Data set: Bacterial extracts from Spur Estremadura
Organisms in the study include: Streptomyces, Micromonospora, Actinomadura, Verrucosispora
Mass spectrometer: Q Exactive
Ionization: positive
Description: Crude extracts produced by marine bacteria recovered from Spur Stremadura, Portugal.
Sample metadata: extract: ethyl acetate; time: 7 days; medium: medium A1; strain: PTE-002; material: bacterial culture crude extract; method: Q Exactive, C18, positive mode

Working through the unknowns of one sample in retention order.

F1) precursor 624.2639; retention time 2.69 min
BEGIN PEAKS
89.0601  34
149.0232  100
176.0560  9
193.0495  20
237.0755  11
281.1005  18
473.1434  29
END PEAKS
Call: C30H42NO13+; most likely C30H38O13 as [M+NH4]+. No structure assigned. (p = 0.85).
Fragment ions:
  89.0601 = C4H9O2+
  149.0232 = C8H5O3+
  176.0560 = C6H10NO5+
  193.0495 = C10H9O4+
  237.0755 = C12H13O5+

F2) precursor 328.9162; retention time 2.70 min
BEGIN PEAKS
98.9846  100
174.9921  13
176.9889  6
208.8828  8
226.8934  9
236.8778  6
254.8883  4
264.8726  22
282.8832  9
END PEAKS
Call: Reads as inorganic or metal-containing ion. (p = 0.80)

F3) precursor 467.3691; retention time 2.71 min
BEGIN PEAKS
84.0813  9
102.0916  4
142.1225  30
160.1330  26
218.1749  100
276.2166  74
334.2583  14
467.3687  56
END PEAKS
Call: Tentative composition C23H51N2O7+. (p = 0.66).
Fragment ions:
  84.0813 = C5H10N+
  102.0916 = C5H12NO+
  142.1225 = C8H16NO+
  160.1330 = C8H18NO2+
  218.1749 = C11H24NO3+
  276.2166 = C14H30NO4+ (loss of C9H21NO3)
  334.2583 = C17H36NO5+ (loss of C6H15NO2)
  467.3687 = precursor

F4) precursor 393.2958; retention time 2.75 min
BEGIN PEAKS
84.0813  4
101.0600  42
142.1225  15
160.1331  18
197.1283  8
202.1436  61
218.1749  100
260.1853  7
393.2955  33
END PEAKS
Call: Tentative formulas, best first: C19H41N2O6+, score 0.84. Under C19H41N2O6+: main product ions: 260.1853 C13H26NO4+, 218.1749 C11H24NO3+, 202.1436 C10H20NO3+, 197.1283 C10H17N2O2+, 160.1331 C8H18NO2+, 142.1225 C8H16NO+, 101.0600 C5H9O2+, 84.0813 C5H10N+.

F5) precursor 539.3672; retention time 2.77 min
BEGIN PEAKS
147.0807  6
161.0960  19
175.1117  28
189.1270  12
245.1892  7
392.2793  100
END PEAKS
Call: Tentative formulas, best first: C29H51N2O7+, score 0.26.

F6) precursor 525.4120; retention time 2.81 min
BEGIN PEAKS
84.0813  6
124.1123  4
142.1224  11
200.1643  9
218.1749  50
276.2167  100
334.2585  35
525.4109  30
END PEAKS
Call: C26H57N2O8+; most likely C26H56N2O8 as [M+H]+. No structure assigned. (p = 0.80).
Ranked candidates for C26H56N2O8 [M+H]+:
  0.48 CC(O)COC(C)CN(CCN(CC(C)OCC(C)O)CC(C)OCC(C)O)CC(C)OCC(C)O
  0.04 CC(CO)OCC(C)N(CCN(CC(C)OC(C)CO)C(C)COC(C)CO)CC(C)OC(C)CO
  0.48 something else
Fragment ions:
  84.0813 = C5H10N+
  124.1123 = C8H14N+
  142.1224 = C8H16NO+
  200.1643 = C11H22NO2+
  218.1749 = C11H24NO3+
  276.2167 = C14H30NO4+
  334.2585 = C17H36NO5+ (loss of C9H21NO3)
  525.4109 = precursor

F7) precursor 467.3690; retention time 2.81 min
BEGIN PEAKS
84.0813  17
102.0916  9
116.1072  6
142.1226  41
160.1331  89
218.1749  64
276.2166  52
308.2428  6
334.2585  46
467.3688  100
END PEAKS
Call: Tentative composition C23H51N2O7+. (p = 0.66).
Fragment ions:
  84.0813 = C5H10N+
  102.0916 = C5H12NO+
  116.1072 = C6H14NO+
  142.1226 = C8H16NO+
  160.1331 = C8H18NO2+
  218.1749 = C11H24NO3+
  276.2166 = C14H30NO4+ (loss of C9H21NO3)
  308.2428 = C15H34NO5+ (loss of C8H17NO2)
  334.2585 = C17H36NO5+ (loss of C6H15NO2)
  467.3688 = precursor

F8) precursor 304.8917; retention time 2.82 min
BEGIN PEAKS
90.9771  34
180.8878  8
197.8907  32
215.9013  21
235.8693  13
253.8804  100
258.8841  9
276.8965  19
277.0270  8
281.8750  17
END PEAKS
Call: Reads as inorganic or metal-containing ion. (p = 0.80)

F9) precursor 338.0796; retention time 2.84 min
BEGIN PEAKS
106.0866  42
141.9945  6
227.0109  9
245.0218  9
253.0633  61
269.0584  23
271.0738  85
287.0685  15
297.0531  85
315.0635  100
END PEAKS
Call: Probably not a sample metabolite as such: iron adduct ion, FeC13H20N3O4+. This scan alone may not settle the call. (p = 0.76)

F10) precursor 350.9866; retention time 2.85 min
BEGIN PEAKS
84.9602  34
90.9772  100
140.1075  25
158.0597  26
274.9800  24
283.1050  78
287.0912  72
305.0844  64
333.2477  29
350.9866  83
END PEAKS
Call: Small ions: 140.1075 C8H14NO+.

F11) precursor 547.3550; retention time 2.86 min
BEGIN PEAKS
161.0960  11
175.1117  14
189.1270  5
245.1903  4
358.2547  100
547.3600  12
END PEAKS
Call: Tentative formulas, best first: C31H51N2O4S+, score 0.22.

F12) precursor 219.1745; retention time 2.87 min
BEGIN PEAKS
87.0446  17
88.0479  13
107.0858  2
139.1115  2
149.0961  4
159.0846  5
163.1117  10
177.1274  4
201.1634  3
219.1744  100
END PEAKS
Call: Composition C15H23O+; not identified further.

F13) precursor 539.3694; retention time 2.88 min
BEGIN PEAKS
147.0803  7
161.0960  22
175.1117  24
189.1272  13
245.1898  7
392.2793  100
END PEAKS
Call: Tentative formulas, best first: C29H51N2O7+, score 0.58. Under C29H51N2O7+: fragments: 392.2793 C23H38NO4+, 245.1898 C17H25O+, 189.1272 C13H17O+, 175.1117 C12H15O+, 161.0960 C11H13O+, 147.0803 C10H11O+.

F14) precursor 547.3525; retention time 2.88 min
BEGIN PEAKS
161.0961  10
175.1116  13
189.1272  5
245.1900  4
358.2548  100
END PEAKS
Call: Tentative formulas, best first: C34H47N2O4+, score 0.48.

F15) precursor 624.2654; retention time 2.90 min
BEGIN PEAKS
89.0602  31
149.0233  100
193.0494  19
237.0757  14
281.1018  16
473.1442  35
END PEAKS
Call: C30H42NO13+; most likely C30H38O13 as [M+NH4]+. No structure assigned. (p = 0.85).
Fragment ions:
  89.0602 = C4H9O2+
  149.0233 = C8H5O3+
  193.0494 = C10H9O4+
  237.0757 = C12H13O5+
  281.1018 = C14H17O6+

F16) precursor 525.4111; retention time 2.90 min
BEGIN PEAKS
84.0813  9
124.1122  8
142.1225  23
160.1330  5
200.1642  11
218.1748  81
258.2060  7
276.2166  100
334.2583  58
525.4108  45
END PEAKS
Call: C26H57N2O8+; most likely C26H56N2O8 as [M+H]+. No structure assigned. (p = 0.80).
Ranked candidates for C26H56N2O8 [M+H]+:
  0.48 CC(O)COC(C)CN(CCN(CC(C)OCC(C)O)CC(C)OCC(C)O)CC(C)OCC(C)O
  0.04 CC(CO)OCC(C)N(CCN(CC(C)OC(C)CO)C(C)COC(C)CO)CC(C)OC(C)CO
  0.48 something else
Fragment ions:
  84.0813 = C5H10N+
  124.1122 = C8H14N+
  142.1225 = C8H16NO+
  160.1330 = C8H18NO2+
  200.1642 = C11H22NO2+
  218.1748 = C11H24NO3+
  258.2060 = C14H28NO3+
  276.2166 = C14H30NO4+
  334.2583 = C17H36NO5+ (loss of C9H21NO3)
  525.4108 = precursor

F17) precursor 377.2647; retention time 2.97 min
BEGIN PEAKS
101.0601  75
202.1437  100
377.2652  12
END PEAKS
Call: Tentative formulas, best first: C18H37N2O6+, score 0.76. Under C18H37N2O6+: assigned ions: 202.1437 C10H20NO3+, 101.0601 C5H9O2+.

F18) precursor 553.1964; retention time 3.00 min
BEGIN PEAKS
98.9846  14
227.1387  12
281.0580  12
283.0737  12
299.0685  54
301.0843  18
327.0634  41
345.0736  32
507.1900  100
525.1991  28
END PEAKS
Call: Precursor loses CH2O2 to 507.1900.

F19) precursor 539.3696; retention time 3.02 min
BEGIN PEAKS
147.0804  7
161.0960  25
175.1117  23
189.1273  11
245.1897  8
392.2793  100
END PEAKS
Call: Tentative formulas, best first: C29H51N2O7+, score 0.53. Under C29H51N2O7+: main product ions: 392.2793 C23H38NO4+, 245.1897 C17H25O+, 189.1273 C13H17O+, 175.1117 C12H15O+, 161.0960 C11H13O+, 147.0804 C10H11O+.

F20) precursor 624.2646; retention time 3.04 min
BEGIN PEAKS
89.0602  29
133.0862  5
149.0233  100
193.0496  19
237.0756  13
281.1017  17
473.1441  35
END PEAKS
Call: C30H42NO13+; most likely C30H38O13 as [M+NH4]+. No structure assigned. (p = 0.85).
Fragment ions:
  89.0602 = C4H9O2+
  133.0862 = C6H13O3+
  149.0233 = C8H5O3+
  193.0496 = C10H9O4+
  237.0756 = C12H13O5+
  281.1017 = C14H17O6+

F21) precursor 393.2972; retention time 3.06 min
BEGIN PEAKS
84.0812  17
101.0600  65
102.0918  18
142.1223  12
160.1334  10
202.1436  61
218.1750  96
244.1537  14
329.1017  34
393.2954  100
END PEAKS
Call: Small ions: 160.1334 C8H18NO2+, 102.0918 C5H12NO+, 101.0600 C5H9O2+, 84.0812 C5H10N+.

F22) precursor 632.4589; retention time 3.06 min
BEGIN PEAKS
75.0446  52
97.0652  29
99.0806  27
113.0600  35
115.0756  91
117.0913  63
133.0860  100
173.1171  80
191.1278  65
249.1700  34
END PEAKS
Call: Tentatively CC(O)COC(C)COC(C)COC(COCC(C)OCC(C)OC(C)CO)COCC(C)OCC(C)OC(C)CO or a related isomer (C30H62O12, [M+NH4]+). (p = 0.51).
Fragment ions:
  75.0446 = C3H7O2+
  97.0652 = C6H9O+
  99.0806 = C6H11O+
  113.0600 = C6H9O2+
  115.0756 = C6H11O2+
  117.0913 = C6H13O2+
  133.0860 = C6H13O3+
  173.1171 = C9H17O3+
  191.1278 = C9H19O4+
  249.1700 = C12H25O5+

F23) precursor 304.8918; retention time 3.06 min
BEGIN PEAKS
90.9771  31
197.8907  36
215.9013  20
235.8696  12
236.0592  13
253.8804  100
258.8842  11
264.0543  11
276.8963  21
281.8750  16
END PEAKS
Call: Reads as inorganic or metal-containing ion. (p = 0.80)

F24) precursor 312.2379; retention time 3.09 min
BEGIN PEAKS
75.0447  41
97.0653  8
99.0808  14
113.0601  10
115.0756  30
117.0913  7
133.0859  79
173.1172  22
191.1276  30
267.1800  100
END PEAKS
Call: C14H34NO6+; most likely C14H30O6 as [M+NH4]+. No structure assigned. (p = 0.79).
Fragment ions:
  75.0447 = C3H7O2+
  97.0653 = C6H9O+
  99.0808 = C6H11O+
  113.0601 = C6H9O2+ (loss of C8H25NO4)
  115.0756 = C6H11O2+ (loss of C8H23NO4)
  117.0913 = C6H13O2+ (loss of C8H21NO4)
  133.0859 = C6H13O3+ (loss of C8H21NO3)
  267.1800 = C12H27O6+ (loss of C2H7N)

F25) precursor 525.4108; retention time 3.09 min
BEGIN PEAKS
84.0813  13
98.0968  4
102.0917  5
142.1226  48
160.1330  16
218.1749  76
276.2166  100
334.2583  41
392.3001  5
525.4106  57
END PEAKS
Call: C26H57N2O8+; most likely C26H56N2O8 as [M+H]+. No structure assigned. (p = 0.80).
Ranked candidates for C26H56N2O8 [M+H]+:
  0.48 CC(O)COC(C)CN(CCN(CC(C)OCC(C)O)CC(C)OCC(C)O)CC(C)OCC(C)O
  0.04 CC(CO)OCC(C)N(CCN(CC(C)OC(C)CO)C(C)COC(C)CO)CC(C)OC(C)CO
  0.48 something else
Fragment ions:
  84.0813 = C5H10N+
  98.0968 = C6H12N+
  102.0917 = C5H12NO+
  142.1226 = C8H16NO+
  160.1330 = C8H18NO2+
  218.1749 = C11H24NO3+
  276.2166 = C14H30NO4+
  334.2583 = C17H36NO5+ (loss of C9H21NO3)
  392.3001 = C20H42NO6+ (loss of C6H15NO2)
  525.4106 = precursor

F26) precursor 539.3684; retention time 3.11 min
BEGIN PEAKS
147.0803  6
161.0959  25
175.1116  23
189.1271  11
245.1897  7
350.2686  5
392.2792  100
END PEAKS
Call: Tentative formulas, best first: C29H51N2O7+, score 0.48.

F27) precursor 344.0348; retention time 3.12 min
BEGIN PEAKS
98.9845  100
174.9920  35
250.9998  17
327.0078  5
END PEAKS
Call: C9H22Cl3NO4P+; most likely C9H18Cl3O4P as [M+NH4]+. No structure assigned.

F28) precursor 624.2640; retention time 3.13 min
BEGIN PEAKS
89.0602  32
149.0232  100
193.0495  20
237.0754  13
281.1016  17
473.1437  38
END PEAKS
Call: C30H42NO13+; most likely C30H38O13 as [M+NH4]+. No structure assigned. (p = 0.85).
Fragment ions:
  89.0602 = C4H9O2+
  149.0232 = C8H5O3+
  193.0495 = C10H9O4+
  237.0754 = C12H13O5+
  281.1016 = C14H17O6+

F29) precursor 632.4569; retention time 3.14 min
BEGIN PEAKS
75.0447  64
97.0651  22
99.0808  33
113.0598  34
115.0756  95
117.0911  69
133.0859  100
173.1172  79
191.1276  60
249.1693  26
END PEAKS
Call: Tentatively CC(O)COC(C)COC(C)COC(COCC(C)OCC(C)OC(C)CO)COCC(C)OCC(C)OC(C)CO or a related isomer (C30H62O12, [M+NH4]+). (p = 0.51).
Fragment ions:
  75.0447 = C3H7O2+
  97.0651 = C6H9O+
  99.0808 = C6H11O+
  113.0598 = C6H9O2+
  115.0756 = C6H11O2+
  117.0911 = C6H13O2+
  133.0859 = C6H13O3+
  173.1172 = C9H17O3+
  191.1276 = C9H19O4+
  249.1693 = C12H25O5+

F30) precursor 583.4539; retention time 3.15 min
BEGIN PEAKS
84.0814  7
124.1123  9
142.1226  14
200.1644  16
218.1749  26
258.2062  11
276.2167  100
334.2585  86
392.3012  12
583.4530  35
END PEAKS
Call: Small ions: 124.1123 C8H14N+, 84.0814 C5H10N+.

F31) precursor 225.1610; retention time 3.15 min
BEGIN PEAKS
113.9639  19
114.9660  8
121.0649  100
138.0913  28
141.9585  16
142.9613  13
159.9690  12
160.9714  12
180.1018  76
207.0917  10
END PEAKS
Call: Tentative composition C12H21N2O2+. This scan alone may not settle the call. (p = 0.87).
Ranked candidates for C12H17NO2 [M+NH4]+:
  0.22 C4 0 N-Acyl Tyramine, CCCC(=O)NCCc1ccc(O)cc1
  0.78 something else
Fragment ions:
  121.0649 = C8H9O+ (loss of C4H12N2O)
  138.0913 = C8H12NO+ (loss of C4H9NO)
  180.1018 = C10H14NO2+ (loss of C2H7N)

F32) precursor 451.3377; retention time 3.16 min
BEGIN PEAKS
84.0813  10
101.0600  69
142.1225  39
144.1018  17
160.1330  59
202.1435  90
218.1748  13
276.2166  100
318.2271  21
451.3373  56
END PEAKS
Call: Small ions: 101.0600 C5H9O2+, 84.0813 C5H10N+. Tentative formulas, best first: C22H47N2O7+, score 0.42.

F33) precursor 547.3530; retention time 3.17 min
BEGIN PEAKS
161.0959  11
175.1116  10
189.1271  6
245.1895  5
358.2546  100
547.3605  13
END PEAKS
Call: Tentative formulas, best first: C34H47N2O4+, score 0.47.

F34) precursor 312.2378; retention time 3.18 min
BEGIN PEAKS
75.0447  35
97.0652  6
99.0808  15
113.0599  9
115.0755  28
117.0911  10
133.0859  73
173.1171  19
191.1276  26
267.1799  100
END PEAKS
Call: C14H34NO6+; most likely C14H30O6 as [M+NH4]+. No structure assigned. (p = 0.79).
Fragment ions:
  75.0447 = C3H7O2+
  97.0652 = C6H9O+
  99.0808 = C6H11O+
  113.0599 = C6H9O2+ (loss of C8H25NO4)
  115.0755 = C6H11O2+ (loss of C8H23NO4)
  117.0911 = C6H13O2+ (loss of C8H21NO4)
  133.0859 = C6H13O3+ (loss of C8H21NO3)
  267.1799 = C12H27O6+ (loss of C2H7N)
